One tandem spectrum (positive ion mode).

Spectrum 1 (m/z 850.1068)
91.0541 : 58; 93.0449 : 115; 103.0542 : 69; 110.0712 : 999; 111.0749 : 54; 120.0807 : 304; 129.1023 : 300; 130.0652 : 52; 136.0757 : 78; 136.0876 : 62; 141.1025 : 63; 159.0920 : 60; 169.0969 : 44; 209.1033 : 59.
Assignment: Small ions: 141.1025 C7H13N2O+, 136.0757 C8H10NO+, 129.1023 C6H13N2O+, 120.0807 C8H10N+, 110.0712 C5H8N3+, 103.0542 C8H7+, 93.0449 C5H5N2+, 91.0541 C7H7+. RT 1011 s. Collision energy 50.

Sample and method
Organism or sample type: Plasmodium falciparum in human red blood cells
Acquired on: Thermo Orbitrap Exploris 240
Treatment: vehicle (DMSO)
Health: infected
Material: red blood cells
Strain: PfD7-GFP
Time: 12 h
Sample: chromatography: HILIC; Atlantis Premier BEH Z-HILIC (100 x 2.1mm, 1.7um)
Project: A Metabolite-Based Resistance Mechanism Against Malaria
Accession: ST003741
